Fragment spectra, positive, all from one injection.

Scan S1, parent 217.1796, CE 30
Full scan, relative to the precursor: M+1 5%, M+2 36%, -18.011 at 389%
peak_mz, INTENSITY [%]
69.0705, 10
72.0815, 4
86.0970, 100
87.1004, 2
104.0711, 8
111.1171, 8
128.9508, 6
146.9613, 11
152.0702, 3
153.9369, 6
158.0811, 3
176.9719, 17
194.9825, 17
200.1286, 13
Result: Low-mass fragments fit 111.1171 C8H15+, 69.0705 C5H9+. No confident formula. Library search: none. Observed at 416 s.

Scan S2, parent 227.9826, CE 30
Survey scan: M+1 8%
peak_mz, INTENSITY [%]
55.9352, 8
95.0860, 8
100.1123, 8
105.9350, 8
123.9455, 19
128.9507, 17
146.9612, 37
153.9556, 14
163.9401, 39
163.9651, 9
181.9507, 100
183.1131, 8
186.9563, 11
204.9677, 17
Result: Likely inorganic or metal-containing ion. Estimated probability 0.80. Observed at 416 s.

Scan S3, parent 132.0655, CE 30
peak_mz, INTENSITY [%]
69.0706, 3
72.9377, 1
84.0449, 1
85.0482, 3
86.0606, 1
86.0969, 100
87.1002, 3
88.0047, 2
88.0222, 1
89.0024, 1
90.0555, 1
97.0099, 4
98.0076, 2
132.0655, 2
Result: Tentative composition C5H10NO3+. Some main peaks are unassigned, so the spectrum may be mixed. The spectrum may be mixed. Observed at 420 s.

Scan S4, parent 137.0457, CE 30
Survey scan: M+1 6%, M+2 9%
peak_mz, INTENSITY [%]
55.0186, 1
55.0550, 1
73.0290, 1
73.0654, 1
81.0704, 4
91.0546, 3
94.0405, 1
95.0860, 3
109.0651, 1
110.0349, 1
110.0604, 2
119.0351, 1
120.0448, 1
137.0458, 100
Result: The ion is C5H5N4O+. Observed at 419 s.

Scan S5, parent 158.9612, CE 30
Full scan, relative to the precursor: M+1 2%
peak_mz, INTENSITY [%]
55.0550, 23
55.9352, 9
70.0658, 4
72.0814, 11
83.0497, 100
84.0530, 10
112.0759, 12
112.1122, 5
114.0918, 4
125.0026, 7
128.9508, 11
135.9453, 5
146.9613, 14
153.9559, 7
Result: Probably not a sample metabolite as such: iron adduct ion, FeC3H5NO3+. This scan alone may not settle the call. Estimated probability 0.95. Observed at 421 s.

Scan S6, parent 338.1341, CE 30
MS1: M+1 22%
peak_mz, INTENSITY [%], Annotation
70.0294, 11, C3H4NO+
70.0658, 3, 
100.0398, 4, 
120.0809, 100, C8H10N+
121.0848, 3, 
127.0502, 24, C5H7N2O2+
145.0606, 28, C5H9N2O3+
155.0447, 2, 
166.0863, 72, C9H12NO2+
173.0555, 20, C6H9N2O4+
177.1021, 17, C10H13N2O+
191.8790, 3, 
223.1083, 10, C11H15N2O3+
274.1194, 16, C14H16N3O3+ (CH2O2 + H2O lost)
Result: Tentatively Asp-Gly-Phe, NC(CC(=O)O)C(=O)NCC(=O)NC(Cc1ccccc1)C(=O)O or a related isomer (C15H19N3O6, [M+H]+). Estimated probability 0.63. Observed at 420 s.
Candidates for C15H19N3O6 [M+H]+, with the chance of each: Asp-Gly-Phe, NC(CC(=O)O)C(=O)NCC(=O)NC(Cc1ccccc1)C(=O)O (0.63) | not listed (0.37)

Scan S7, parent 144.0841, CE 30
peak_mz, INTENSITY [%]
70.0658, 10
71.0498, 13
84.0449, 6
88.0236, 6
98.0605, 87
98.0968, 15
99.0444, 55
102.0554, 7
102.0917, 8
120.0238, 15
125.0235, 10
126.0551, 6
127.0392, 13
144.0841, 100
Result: Tentative composition C7H14NS+. The call may need more than this one scan. The spectrum may be mixed. Observed at 413 s.

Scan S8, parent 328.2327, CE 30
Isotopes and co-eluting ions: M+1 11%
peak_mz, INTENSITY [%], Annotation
72.0819, 16, 
84.0815, 11, 
86.0965, 11, 
89.0601, 100, C4H9O2+
133.0865, 82, C6H13O3+
Result: [M+NH4]+ of C14H30O7; best candidate, uncertain: CCOCCOCCOCCOCCOCCOCCO. Likely class: Organooxygen compounds. This scan alone may not settle the call. Estimated probability 0.57. Observed at 417 s.
Candidates for C14H30O7 [M+NH4]+, with the chance of each: CCOCCOCCOCCOCCOCCOCCO (0.57) | not listed (0.43)

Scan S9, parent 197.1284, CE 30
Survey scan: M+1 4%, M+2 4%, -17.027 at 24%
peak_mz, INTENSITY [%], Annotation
84.0813, 28, C5H10N+
113.9639, 24, 
115.9641, 8, 
126.9556, 10, 
130.0862, 17, C6H12NO2+ (C4H5N lost)
131.9743, 34, 
133.9745, 8, 
134.0965, 100, C9H12N+ (CH5NO2 lost)
135.0999, 6, 
135.1176, 6, 
144.9661, 17, 
179.0693, 6, 
179.1062, 12, 
197.1298, 50, C10H17N2O2+ (precursor)
Result: C10H17N2O2+; most likely C10H13NO2 as [M+NH4]+. No structure assigned. Estimated probability 0.85. Observed at 414 s.

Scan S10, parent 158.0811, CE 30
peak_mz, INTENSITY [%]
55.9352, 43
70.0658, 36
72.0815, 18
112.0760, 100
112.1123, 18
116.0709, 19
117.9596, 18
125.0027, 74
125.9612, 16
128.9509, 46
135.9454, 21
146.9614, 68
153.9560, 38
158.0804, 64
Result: Likely N-acetylproline, CC(=O)N1CCCC1C(=O)O (C7H11NO3, [M+H]+). The spectrum may be mixed. Observed at 414 s.

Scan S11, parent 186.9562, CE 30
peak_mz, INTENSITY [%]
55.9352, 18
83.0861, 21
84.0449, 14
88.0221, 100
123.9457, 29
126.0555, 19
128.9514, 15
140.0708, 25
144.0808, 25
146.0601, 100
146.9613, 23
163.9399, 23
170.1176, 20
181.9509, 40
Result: Probably not a sample metabolite as such: iron adduct ion, FeC4H5NO4+. Estimated probability 0.97. The spectrum may be mixed. Observed at 414 s.

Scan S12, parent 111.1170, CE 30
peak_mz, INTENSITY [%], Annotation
55.0551, 28, C4H7+ (C4H8 lost)
68.0502, 14, 
69.0706, 100, C5H9+ (C3H6 lost)
70.0657, 5, 
70.0739, 4, 
83.0497, 5, 
83.0609, 7, 
83.0860, 4, 
87.0045, 36, 
88.0046, 14, 
89.0022, 4, 
96.0097, 10, 
97.0099, 23, 
98.0076, 7, 
Result: Tentative composition C8H15+. May be an in-source fragment. Estimated probability 0.83. The spectrum may be mixed. Observed at 419 s.

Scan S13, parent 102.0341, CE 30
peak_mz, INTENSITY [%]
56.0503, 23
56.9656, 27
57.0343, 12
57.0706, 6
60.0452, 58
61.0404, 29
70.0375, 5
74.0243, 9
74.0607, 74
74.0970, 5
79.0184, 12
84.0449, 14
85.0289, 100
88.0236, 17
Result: No confident formula. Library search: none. The spectrum may be mixed. Observed at 414 s.

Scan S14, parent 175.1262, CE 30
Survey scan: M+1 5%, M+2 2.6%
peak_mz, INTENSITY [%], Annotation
75.0269, 100, C3H7S+
76.0303, 2, 
84.0814, 3, 
92.0533, 3, 
104.0711, 2, 
106.9924, 2, 
125.0026, 11, 
128.1072, 2, 
130.0652, 3, 
132.0809, 2, 
148.0969, 4, 
151.9375, 3, 
158.0029, 2, 
175.1264, 56, C8H19N2S+ (precursor)
Result: C8H19N2S+; most likely C8H18N2S as [M+H]+. No structure assigned. Estimated probability 0.70. Observed at 414 s.
Candidates for C8H18N2S [M+H]+, with the chance of each: N-(2-methylsulfanylethyl)piperidin-4-amine, CSCCNC1CCNCC1 (0.39) | not listed (0.61)

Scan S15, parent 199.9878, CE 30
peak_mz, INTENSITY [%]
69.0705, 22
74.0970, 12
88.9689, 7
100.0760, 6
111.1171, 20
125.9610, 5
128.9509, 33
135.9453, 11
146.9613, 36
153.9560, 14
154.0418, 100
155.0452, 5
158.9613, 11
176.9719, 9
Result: Probably not a sample metabolite as such: iron adduct ion, FeC5H8N2O3+. Estimated probability 0.96. The spectrum may be mixed. Observed at 416 s.

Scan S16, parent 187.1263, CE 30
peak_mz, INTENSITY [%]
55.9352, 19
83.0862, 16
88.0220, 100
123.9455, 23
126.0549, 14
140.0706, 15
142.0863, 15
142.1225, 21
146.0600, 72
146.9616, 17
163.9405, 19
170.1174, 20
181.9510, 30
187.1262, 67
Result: Tentative composition C9H19N2S+. The call may need more than this one scan. Some main peaks are unassigned, so the spectrum may be mixed. The spectrum may be mixed. Observed at 420 s.

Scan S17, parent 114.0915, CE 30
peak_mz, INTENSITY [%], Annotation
68.0501, 10, C4H6N+ (C2H6O lost)
69.0706, 7, C5H9+ (CH3NO lost)
70.0294, 9, C3H4NO+ (C3H8 lost)
70.0657, 4, C4H8N+ (C2H4O lost)
71.0297, 6, 
72.9377, 4, 
79.0548, 4, C6H7+ (H2O + NH3 lost)
80.0349, 5, 
86.0606, 5, C4H8NO+ (C2H4 lost)
87.0446, 4, 
91.0578, 12, 
96.0084, 4, 
96.0811, 4, C6H10N+ (H2O lost)
114.0916, 100, C6H12NO+ (precursor)
Result: The ion is C6H12NO+. May be an in-source fragment. Estimated probability 0.92. The spectrum may be mixed. Observed at 418 s.

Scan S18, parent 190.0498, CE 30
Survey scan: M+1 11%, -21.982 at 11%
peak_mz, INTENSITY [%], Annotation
121.0286, 2, 
149.0234, 100, C8H5O3+ (C2H3N lost)
150.0267, 5, 
166.9428, 1, 
167.0340, 2, 
167.9764, 1, 
190.0488, 1, C10H8NO3+ (precursor)
Result: Tentative composition C10H8NO3+. Estimated probability 0.57. Observed at 413 s.

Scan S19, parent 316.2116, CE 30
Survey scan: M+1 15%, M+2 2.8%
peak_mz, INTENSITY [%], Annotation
57.0708, 1, 
84.0812, 2, 
85.0652, 3, 
102.0915, 2, 
115.0389, 2, 
123.1170, 4, C9H15+
144.0658, 2, 
159.0652, 12, C7H11O4+
176.0918, 31, C7H14NO4+
184.1701, 2, 
216.1230, 100, C10H18NO4+
217.1263, 7, 
260.1497, 3, 
316.2118, 67, C16H30NO5+ (precursor)
Result: [M+H]+ of C16H29NO5; best candidate, uncertain: COC(=O)CCC(=O)OCCN1C(C)(C)CC(O)CC1(C)C. Estimated probability 0.66. Observed at 417 s.
Candidates for C16H29NO5 [M+H]+, with the chance of each: COC(=O)CCC(=O)OCCN1C(C)(C)CC(O)CC1(C)C (0.66) | C=C(CC(=O)OC)OOCCN1C(C)(C)CC(O)CC1(C)C (0.06) | COC(=O)CCC(=O)OCCN1C(C)(C)CCC(O)C1(C)C (0.03) | not listed (0.25)

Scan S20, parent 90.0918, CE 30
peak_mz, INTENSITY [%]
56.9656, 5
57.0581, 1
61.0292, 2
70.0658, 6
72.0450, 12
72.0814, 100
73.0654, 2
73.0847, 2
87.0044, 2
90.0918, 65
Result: Neutral losses: H2O to 72.0814. Low-mass fragments fit 72.0814 C4H10N+. No confident formula. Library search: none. The spectrum may be mixed. Observed at 413 s.

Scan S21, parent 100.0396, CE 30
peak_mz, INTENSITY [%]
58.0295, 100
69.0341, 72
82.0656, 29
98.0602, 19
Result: Tentative composition C4H6NO2+. The spectrum may be mixed. Observed at 420 s.

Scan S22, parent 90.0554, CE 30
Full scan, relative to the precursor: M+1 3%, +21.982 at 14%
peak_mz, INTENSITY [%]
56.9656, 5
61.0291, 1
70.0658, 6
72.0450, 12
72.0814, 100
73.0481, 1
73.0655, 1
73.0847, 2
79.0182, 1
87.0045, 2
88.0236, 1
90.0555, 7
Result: Neutral losses: H2O to 72.0450. Low-mass fragments fit 72.0450 C3H6NO+. No confident formula. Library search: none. Observed at 418 s.

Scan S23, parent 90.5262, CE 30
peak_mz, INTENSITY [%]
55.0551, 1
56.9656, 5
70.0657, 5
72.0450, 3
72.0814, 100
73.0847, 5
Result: No confident formula. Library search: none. The spectrum may be mixed. Observed at 420 s.

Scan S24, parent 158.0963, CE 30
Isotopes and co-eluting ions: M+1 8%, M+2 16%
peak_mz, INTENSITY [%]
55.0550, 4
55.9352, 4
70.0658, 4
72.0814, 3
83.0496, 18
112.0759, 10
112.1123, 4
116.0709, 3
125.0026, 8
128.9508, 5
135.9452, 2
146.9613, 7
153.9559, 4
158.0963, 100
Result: Low-mass fragments fit 70.0658 C4H8N+. No confident formula. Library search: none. Observed at 420 s.

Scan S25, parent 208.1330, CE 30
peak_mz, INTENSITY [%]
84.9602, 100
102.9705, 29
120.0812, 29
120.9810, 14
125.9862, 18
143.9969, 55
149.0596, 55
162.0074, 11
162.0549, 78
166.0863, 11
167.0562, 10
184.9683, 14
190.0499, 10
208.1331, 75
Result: Tentative composition C12H18NO2+. Some main peaks are unassigned, so the spectrum may be mixed. The spectrum may be mixed. Observed at 417 s.

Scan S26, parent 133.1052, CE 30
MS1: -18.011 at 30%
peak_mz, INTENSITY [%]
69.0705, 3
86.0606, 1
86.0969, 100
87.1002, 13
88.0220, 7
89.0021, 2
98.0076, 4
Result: C6H14NO2+; most likely C6H13NO2 as [M+H]+. No structure assigned. Likely class: Carboxylic acids and derivatives. The selected precursor is its M+1 isotope peak. Estimated probability 0.91. Observed at 417 s.

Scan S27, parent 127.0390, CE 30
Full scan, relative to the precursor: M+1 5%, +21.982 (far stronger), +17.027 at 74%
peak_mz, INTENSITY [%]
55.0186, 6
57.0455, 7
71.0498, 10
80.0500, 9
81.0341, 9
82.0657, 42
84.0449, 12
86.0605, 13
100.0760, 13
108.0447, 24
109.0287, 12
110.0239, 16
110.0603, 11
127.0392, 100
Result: Neutral losses: H2O to 109.0287, CH2O2 to 81.0341. Low-mass fragments fit 109.0287 C6H5O2+, 81.0341 C5H5O+, 71.0498 C4H7O+. No confident formula. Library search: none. Observed at 418 s.

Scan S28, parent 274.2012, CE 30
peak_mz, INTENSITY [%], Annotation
60.0815, 8, C3H10N+
86.0974, 6, C5H12N+
105.0703, 6, C8H9+
114.0554, 9, C5H8NO2+
126.1280, 37, C8H16N+
129.1021, 6, 
135.0803, 44, C9H11O+
144.0805, 30, C10H10N+
156.0427, 7, 
179.1067, 46, C11H15O2+ (C3H13NO2 lost)
197.1175, 100, C11H17O3+ (C3H11NO lost)
198.1213, 6, 
257.1291, 7, 
274.2009, 23, C14H28NO4+ (precursor)
Result: Tentative composition C14H28NO4+. Estimated probability 0.66. Observed at 412 s.

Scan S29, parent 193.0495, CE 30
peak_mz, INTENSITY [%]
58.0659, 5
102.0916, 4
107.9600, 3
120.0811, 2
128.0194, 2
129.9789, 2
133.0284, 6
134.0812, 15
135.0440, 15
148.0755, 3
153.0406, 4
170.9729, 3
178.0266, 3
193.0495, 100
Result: Neutral losses: C2H4O2 to 133.0284. No confident formula. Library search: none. The spectrum may be mixed. Observed at 411 s.

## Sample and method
Organism or sample type: Mus musculus
Instrument: Thermo Q Exactive Orbitrap
Method: positive mode
Time: day 21 after surgery
Treatment: sham surgery
Material: kidney
Strain: C57BL/6
Sample metadata: chromatography: Reversed phase; ACQUITY UPLC® HSS T3 column
Title: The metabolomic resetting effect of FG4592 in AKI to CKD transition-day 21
